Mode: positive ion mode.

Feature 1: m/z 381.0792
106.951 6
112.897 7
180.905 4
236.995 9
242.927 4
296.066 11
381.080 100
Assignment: Composition C15H18NaO10+; not identified further. A better scan would help confirm this. Elutes at 14 s.

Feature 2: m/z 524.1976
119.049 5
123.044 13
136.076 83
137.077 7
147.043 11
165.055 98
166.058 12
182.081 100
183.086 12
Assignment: Low-mass fragments fit 136.076 C8H10NO+, 123.044 C7H7O2+. No confident formula. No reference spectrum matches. Elutes at 22 s.

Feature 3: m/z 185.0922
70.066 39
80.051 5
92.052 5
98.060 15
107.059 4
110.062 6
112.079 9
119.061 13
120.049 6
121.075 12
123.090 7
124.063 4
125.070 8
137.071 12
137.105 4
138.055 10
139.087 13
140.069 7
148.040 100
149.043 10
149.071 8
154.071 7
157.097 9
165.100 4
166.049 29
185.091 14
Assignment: Ion formula probably C8H13N2O3+. Another ion of the same compound would help confirm this. Much of the strong signal is not assigned to this ion. Elutes at 24 s.

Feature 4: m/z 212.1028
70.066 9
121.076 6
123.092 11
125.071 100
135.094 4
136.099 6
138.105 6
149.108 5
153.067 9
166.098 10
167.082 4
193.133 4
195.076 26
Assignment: Likely formula C9H13N3O3 ([M+H]+, ion C9H14N3O3+). Confidence 0.88. Elutes at 24 s.
Fragment ions: m/z 70.066 C4H8N+; m/z 121.076 C7H9N2+ (loss of C2H5NO3); m/z 123.092 C7H11N2+ (loss of C2H3NO3); m/z 125.071 C6H9N2O+ (loss of C3H5NO2); m/z 153.067 C7H9N2O2+ (loss of C2H5NO); m/z 166.098 C8H12N3O+ (loss of CH2O2); m/z 167.082 C8H11N2O2+ (loss of CH3NO); m/z 195.076 C9H11N2O3+ (loss of NH3)
Chance of each structure for C9H13N3O3 [M+H]+: NC(=O)CC1NC(=O)C2CCCN2C1=O (in silico), p=6%; 2-amino-3-(4,6-dimethyl-2-oxopyrimidin-1-yl)propanoic acid, Cc1cc(C)n(CC(N)C(=O)O)c(=O)n1, p=4%; something else, p=90%

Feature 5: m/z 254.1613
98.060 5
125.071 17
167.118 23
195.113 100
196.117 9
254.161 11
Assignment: [M+H]+ of C11H19N5O2; a weak lead is Verpacamide A, NC(N)=NCCCC1NC(=O)C2CCCN2C1=O or something close to it. Likely class: Carboxylic acids and derivatives. Confidence 0.68. Elutes at 25 s.
Fragment ions: m/z 98.060 C5H8NO+; m/z 125.071 C6H9N2O+; m/z 167.118 C9H15N2O+ (loss of C2H5N3O); m/z 195.113 C10H15N2O2+ (loss of CH5N3); m/z 254.161 precursor
Chance of each structure for C11H19N5O2 [M+H]+: Verpacamide A, NC(N)=NCCCC1NC(=O)C2CCCN2C1=O, p=68%; something else, p=32%

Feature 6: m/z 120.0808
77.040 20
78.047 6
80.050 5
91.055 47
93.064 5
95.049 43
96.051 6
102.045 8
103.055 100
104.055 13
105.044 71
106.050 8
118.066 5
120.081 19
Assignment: Composition C8H10N+; not identified further. A better scan would help confirm this. Confidence 0.98. Elutes at 32 s.
Fragment ions: m/z 77.040 C6H5+ (loss of C2H5N); m/z 80.050 C5H6N+ (loss of C3H4); m/z 91.055 C7H7+ (loss of CH3N); m/z 103.055 C8H7+ (loss of NH3); m/z 120.081 precursor

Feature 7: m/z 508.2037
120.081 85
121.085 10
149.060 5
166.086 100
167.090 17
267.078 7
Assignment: Ion formula probably C21H34NO13+. Another ion of the same compound would help confirm this. Confidence 0.52. Elutes at 32 s.
Fragment ions: m/z 120.081 C8H10N+; m/z 149.060 C9H9O2+; m/z 166.086 C9H12NO2+

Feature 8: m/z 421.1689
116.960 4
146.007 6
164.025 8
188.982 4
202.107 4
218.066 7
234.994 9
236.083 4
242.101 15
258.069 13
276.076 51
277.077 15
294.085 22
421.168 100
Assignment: Ion formula probably C16H30NaO11+. A better scan would help confirm this. Elutes at 39 s.

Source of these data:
Source given for the study: food metagenome
MS platform: maXis
Sample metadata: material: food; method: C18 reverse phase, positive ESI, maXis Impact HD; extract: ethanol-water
Study: GFOP - Food - Plate1-26;28
Tags: Food, Global FoodOmics, GFOP, Beverage
MassIVE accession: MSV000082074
